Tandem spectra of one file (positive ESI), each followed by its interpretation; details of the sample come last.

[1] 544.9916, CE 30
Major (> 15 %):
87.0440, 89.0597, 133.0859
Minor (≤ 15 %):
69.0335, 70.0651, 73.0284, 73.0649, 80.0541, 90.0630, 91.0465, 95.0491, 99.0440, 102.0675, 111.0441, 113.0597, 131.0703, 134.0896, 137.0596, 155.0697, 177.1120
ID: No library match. No formula scored well. Fragments with one fitting formula: 133.0859 C6H13O3+, 111.0441 C6H7O2+, 89.0597 C4H9O2+, 87.0440 C4H7O2+, 73.0284 C3H5O2+. The spectrum may be mixed. tR 236 s.

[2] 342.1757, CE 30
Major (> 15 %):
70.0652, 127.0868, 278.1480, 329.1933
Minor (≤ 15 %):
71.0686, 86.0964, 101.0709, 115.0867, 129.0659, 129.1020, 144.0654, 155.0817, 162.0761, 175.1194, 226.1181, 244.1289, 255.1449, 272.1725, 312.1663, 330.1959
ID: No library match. No formula scored well. Fragments with one fitting formula: 155.0817 C7H11N2O2+, 129.0659 C5H9N2O2+, 127.0868 C6H11N2O+, 115.0867 C5H11N2O+, 101.0709 C4H9N2O+, 70.0652 C4H8N+. The spectrum may be mixed. tR 71 s.

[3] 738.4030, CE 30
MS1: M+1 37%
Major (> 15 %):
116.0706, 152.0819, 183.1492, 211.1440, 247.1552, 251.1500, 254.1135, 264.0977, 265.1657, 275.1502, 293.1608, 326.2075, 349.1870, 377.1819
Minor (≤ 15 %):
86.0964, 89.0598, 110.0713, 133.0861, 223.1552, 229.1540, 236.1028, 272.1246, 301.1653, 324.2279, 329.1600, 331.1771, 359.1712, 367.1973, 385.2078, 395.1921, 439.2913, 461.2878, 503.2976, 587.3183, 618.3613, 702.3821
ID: Ion C34H56N7O11+, likely [M+H]+ of C34H55N7O11; structure open. Estimated probability 0.72. tR 217 s.
Fragment ions: 86.0964 = C5H12N+; 89.0598 = C4H9O2+; 110.0713 = C5H8N3+; 116.0706 = C5H10NO2+; 133.0861 = C6H13O3+; 152.0819 = C7H10N3O+; 183.1492 = C10H19N2O+; 211.1440 = C11H19N2O2+; 223.1552 = C11H19N4O+; 229.1540 = C11H21N2O3+; 236.1028 = C11H14N3O3+; 247.1552 = C13H19N4O+; 251.1500 = C12H19N4O2+; 254.1135 = C11H16N3O4+; 264.0977 = C12H14N3O4+; 265.1657 = C13H21N4O2+; 275.1502 = C14H19N4O2+; 293.1608 = C14H21N4O3+; 324.2279 = C17H30N3O3+; 326.2075 = C16H28N3O4+; 331.1771 = C17H23N4O3+; 349.1870 = C17H25N4O4+; 359.1712 = C18H23N4O4+; 367.1973 = C17H27N4O5+; 377.1819 = C18H25N4O5+; 461.2878 = C23H37N6O4+; 702.3821 = C34H52N7O9+ (loss of 2 H2O)
Ranked candidates for C34H55N7O11 [M+H]+: CC(C)CC(NC(=O)C1CCCN1C(=O)C(CC(C)C)NC(=O)C(Cc1cnc[nH]1)NCC(=O)C(O)C(O)C(O)CO)C(=O)N1CCCC1C(=O)O (in silico) (13%); other (87%)

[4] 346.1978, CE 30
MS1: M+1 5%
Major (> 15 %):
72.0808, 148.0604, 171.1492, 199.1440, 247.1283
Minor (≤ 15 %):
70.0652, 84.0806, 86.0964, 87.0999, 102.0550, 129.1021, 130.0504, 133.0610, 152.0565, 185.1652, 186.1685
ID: [M+H]+ of C15H27N3O6; a weak lead is Val-Val-Glu, CC(C)C(N)C(=O)NC(C(=O)NC(CCC(=O)O)C(=O)O)C(C)C or something close to it. Estimated probability 0.64. tR 90 s.
Fragment ions: 72.0808 = C4H10N+; 86.0964 = C5H12N+; 129.1021 = C6H13N2O+; 148.0604 = C5H10NO4+; 171.1492 = C9H19N2O+; 185.1652 = C10H21N2O+; 199.1440 = C10H19N2O2+; 247.1283 = C10H19N2O5+ (loss of C5H9NO)
Ranked candidates for C15H27N3O6 [M+H]+: Val-Val-Glu, CC(C)C(N)C(=O)NC(C(=O)NC(CCC(=O)O)C(=O)O)C(C)C (64%); other (36%)

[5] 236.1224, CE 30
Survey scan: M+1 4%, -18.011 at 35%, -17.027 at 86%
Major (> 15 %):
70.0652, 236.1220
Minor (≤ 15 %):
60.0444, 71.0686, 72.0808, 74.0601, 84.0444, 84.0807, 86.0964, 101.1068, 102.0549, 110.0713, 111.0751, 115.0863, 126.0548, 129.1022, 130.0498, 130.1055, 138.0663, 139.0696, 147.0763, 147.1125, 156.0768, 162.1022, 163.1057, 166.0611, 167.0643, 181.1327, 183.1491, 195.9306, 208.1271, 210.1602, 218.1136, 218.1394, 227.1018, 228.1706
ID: [M+H]+ of C11H14N4O2; best candidate, uncertain: Cyclo(his-pro), O=C1C(Cc2cnc[nH]2)N=C(O)C2CCCN12. The selected precursor is its M+1 isotope peak. Estimated probability 0.53. tR 43 s.

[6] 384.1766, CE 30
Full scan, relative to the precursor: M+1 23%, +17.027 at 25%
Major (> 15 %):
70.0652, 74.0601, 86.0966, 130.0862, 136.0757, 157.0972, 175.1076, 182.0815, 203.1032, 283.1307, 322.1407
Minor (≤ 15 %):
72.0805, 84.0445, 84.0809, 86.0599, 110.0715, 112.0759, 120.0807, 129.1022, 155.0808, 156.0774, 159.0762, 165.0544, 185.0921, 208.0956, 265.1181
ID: Likely Thr-Thr-Tyr, CC(O)C(N)C(=O)NC(C(=O)NC(Cc1ccc(O)cc1)C(=O)O)C(C)O or a close isomer (C17H25N3O7, [M+H]+). Estimated probability 0.72. tR 160 s.
Fragment ions: 70.0652 = C4H8N+; 72.0805 = C4H10N+; 74.0601 = C3H8NO+; 84.0445 = C4H6NO+; 84.0809 = C5H10N+; 86.0599 = C4H8NO+; 86.0966 = C5H12N+; 110.0715 = C5H8N3+; 112.0759 = C6H10NO+; 120.0807 = C8H10N+; 129.1022 = C6H13N2O+; 130.0862 = C6H12NO2+; 136.0757 = C8H10NO+; 155.0808 = C7H11N2O2+; 156.0774 = C6H10N3O2+; 157.0972 = C7H13N2O2+; 159.0762 = C6H11N2O3+; 165.0544 = C9H9O3+; 175.1076 = C7H15N2O3+; 182.0815 = C9H12NO3+; 185.0921 = C8H13N2O3+; 203.1032 = C8H15N2O4+; 265.1181 = C13H17N2O4+; 283.1307 = C16H17N3O2+•
Ranked candidates for C17H25N3O7 [M+H]+: Thr-Thr-Tyr, CC(O)C(N)C(=O)NC(C(=O)NC(Cc1ccc(O)cc1)C(=O)O)C(C)O (72%); other (28%)

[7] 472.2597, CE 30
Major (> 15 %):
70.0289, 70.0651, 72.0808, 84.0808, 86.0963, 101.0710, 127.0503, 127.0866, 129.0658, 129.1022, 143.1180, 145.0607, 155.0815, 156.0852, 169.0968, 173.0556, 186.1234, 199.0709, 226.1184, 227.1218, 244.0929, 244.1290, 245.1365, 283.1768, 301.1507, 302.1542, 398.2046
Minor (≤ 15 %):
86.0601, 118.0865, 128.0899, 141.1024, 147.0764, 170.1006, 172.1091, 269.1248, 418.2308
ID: Ion C20H35N6O7+, likely [M+H]+ of C20H34N6O7; structure open. Likely class: Polypeptides. The selected precursor is its M+1 isotope peak. Estimated probability 0.85. The spectrum may be mixed. tR 173 s.

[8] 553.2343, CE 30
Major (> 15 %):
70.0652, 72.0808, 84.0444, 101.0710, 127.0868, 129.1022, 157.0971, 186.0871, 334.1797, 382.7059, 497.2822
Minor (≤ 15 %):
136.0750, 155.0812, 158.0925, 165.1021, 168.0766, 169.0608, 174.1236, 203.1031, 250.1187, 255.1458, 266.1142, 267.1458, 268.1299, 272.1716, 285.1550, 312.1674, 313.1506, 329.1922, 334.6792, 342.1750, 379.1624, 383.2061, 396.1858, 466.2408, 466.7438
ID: [M+H]+ of C24H33N5O10; a weak lead is CC(NC(=O)C(N)CC(=O)O)C(=O)NC(Cc1ccc(O)cc1)C(=O)N1CCCC1C(=O)NC(CO)C(=O)O or something close to it. The selected precursor is its M+1 isotope peak. Estimated probability 0.51. The spectrum may be mixed. tR 180 s.

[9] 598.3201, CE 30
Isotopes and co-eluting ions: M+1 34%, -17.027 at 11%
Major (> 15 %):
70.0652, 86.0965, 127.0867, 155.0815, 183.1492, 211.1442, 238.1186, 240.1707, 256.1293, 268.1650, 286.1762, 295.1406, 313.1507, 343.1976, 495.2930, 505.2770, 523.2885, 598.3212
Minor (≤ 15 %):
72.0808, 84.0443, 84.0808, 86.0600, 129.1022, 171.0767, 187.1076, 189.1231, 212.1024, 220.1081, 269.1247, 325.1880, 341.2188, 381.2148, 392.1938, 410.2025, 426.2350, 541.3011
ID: Ion C26H44N7O9+, likely [M+H]+ of C26H43N7O9; structure open. Likely class: Polypeptides. Estimated probability 0.90. tR 196 s.
Fragment ions: 70.0652 = C4H8N+; 72.0808 = C4H10N+; 84.0443 = C4H6NO+; 84.0808 = C5H10N+; 86.0600 = C4H8NO+; 86.0965 = C5H12N+; 127.0867 = C6H11N2O+; 129.1022 = C6H13N2O+; 155.0815 = C7H11N2O2+; 171.0767 = C7H11N2O3+; 183.1492 = C10H19N2O+; 187.1076 = C8H15N2O3+; 189.1231 = C8H17N2O3+; 211.1442 = C11H19N2O2+; 212.1024 = C9H14N3O3+; 220.1081 = C11H14N3O2+; 238.1186 = C11H16N3O3+; 240.1707 = C12H22N3O2+; 256.1293 = C11H18N3O4+; 268.1650 = C13H22N3O3+; 269.1247 = C11H17N4O4+; 286.1762 = C13H24N3O4+; 295.1406 = C13H19N4O4+; 313.1507 = C13H21N4O5+; 341.2188 = C16H29N4O4+; 343.1976 = C15H27N4O5+; 410.2025 = C18H28N5O6+; 426.2350 = C19H32N5O6+; 495.2930 = C23H39N6O6+; 505.2770 = C24H37N6O6+ (loss of C2H7NO3); 598.3212 = precursor

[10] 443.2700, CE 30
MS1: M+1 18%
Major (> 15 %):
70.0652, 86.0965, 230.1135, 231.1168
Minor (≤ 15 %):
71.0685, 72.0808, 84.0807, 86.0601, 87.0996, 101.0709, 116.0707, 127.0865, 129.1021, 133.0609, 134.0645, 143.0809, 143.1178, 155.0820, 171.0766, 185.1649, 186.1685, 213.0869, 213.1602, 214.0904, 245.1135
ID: Ion C20H36N5O6+, likely [M+H]+ of C20H35N5O6; structure open. The selected precursor is its M+1 isotope peak. Estimated probability 0.89. tR 179 s.

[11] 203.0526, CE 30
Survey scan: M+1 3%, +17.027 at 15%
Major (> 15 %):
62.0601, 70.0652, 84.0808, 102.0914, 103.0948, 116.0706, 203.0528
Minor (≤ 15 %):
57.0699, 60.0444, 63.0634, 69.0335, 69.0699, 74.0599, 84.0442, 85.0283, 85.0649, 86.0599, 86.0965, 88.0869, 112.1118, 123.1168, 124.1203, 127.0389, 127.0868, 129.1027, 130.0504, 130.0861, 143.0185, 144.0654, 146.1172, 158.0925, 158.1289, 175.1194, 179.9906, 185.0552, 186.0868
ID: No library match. No formula scored well. Fragments with one fitting formula: 60.0444 C2H6NO+. tR 44 s.

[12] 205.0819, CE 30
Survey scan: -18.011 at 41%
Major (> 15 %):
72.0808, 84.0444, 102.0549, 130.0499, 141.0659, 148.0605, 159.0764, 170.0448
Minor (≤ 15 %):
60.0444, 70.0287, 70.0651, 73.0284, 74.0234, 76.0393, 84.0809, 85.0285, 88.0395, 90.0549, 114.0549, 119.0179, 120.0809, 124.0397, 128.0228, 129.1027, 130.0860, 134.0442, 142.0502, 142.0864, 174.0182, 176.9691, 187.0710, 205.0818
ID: Likely glycyl-glutamate, NCC(=O)NC(CCC(=O)O)C(=O)O or a close isomer (C7H12N2O5, [M+H]+). Estimated probability 0.74. tR 45 s.
Fragment ions: 70.0287 = C3H4NO+; 70.0651 = C4H8N+; 72.0808 = C4H10N+; 76.0393 = C2H6NO2+; 84.0444 = C4H6NO+; 84.0809 = C5H10N+; 88.0395 = C3H6NO2+; 90.0549 = C3H8NO2+; 102.0549 = C4H8NO2+; 124.0397 = C6H6NO2+ (loss of CH7NO3); 130.0499 = C5H8NO3+ (loss of C2H5NO2); 141.0659 = C6H9N2O2+ (loss of CH2O2 + H2O); 142.0502 = C6H8NO3+ (loss of CH5NO2); 148.0605 = C5H10NO4+ (loss of C2H3NO); 159.0764 = C6H11N2O3+ (loss of CH2O2); 170.0448 = C7H8NO4+ (loss of H2O + NH3); 187.0710 = C7H11N2O4+ (loss of H2O); 205.0818 = precursor
Ranked candidates for C7H12N2O5 [M+H]+: glycyl-glutamate, NCC(=O)NC(CCC(=O)O)C(=O)O (74%); other (26%)

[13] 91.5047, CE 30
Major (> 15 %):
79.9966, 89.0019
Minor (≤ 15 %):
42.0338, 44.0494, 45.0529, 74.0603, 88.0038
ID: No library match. No formula scored well. tR 129 s.

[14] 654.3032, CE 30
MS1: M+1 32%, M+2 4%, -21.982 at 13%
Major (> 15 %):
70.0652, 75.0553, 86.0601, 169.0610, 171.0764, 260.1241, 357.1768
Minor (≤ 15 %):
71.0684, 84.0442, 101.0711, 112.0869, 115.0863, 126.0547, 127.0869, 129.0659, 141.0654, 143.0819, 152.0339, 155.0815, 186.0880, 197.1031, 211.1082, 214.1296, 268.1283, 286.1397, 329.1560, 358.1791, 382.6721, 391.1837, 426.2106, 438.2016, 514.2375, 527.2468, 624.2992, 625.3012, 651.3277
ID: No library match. No formula scored well. Fragments with one fitting formula: 171.0764 C7H11N2O3+, 169.0610 C7H9N2O3+, 155.0815 C7H11N2O2+, 152.0339 C7H6NO3+, 141.0654 C6H9N2O2+, 129.0659 C5H9N2O2+, 127.0869 C6H11N2O+, 112.0869 C5H10N3+, 101.0711 C4H9N2O+, 86.0601 C4H8NO+, 84.0442 C4H6NO+, 75.0553 C2H7N2O+, 70.0652 C4H8N+. tR 175 s.

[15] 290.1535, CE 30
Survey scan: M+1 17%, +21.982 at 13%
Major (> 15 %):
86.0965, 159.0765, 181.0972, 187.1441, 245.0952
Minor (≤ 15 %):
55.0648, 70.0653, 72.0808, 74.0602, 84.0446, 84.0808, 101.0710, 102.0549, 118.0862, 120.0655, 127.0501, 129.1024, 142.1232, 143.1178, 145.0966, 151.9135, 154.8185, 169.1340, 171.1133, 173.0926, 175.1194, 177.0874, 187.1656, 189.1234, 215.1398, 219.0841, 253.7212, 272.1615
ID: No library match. Ranked ion formulas (unconfirmed): C12H24N3O3S+ 0.47. Precursor loses C2H7N to 245.0952. Fragments with one fitting formula: 159.0765 C6H11N2O3+, 143.1178 C7H15N2O+, 120.0655 C4H10NO3+, 101.0710 C4H9N2O+, 86.0965 C5H12N+, 74.0602 C3H8NO+, 72.0808 C4H10N+, 70.0653 C4H8N+. tR 117 s.

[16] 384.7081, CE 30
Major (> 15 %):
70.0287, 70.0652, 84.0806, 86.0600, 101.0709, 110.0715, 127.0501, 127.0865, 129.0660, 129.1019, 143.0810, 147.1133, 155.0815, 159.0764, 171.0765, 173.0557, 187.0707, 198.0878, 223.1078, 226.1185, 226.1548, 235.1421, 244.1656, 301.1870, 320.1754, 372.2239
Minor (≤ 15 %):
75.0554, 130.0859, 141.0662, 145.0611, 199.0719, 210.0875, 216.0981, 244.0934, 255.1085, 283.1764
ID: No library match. No formula scored well. Fragments with one fitting formula: 173.0557 C6H9N2O4+, 171.0765 C7H11N2O3+, 159.0764 C6H11N2O3+, 155.0815 C7H11N2O2+, 145.0611 C5H9N2O3+, 143.0810 C6H11N2O2+, 141.0662 C6H9N2O2+, 130.0859 C6H12NO2+, 129.1019 C6H13N2O+, 129.0660 C5H9N2O2+, 127.0865 C6H11N2O+, 127.0501 C5H7N2O2+, 110.0715 C5H8N3+, 101.0709 C4H9N2O+, 86.0600 C4H8NO+, 84.0806 C5H10N+, 75.0554 C2H7N2O+, 70.0652 C4H8N+, 70.0287 C3H4NO+. The spectrum may be mixed. tR 78 s.

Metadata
Sample origin: Lacticaseibacillus casei
Instrument: Thermo Orbitrap Exploris 120
Sample: time: 2 hours; treatment: hydrogen peroxide oxidative stress; method: positive ion mode, reversed phase; material: bacterial cells; dose: 1.5 mM; medium: MRS; genotype: wild type
Study: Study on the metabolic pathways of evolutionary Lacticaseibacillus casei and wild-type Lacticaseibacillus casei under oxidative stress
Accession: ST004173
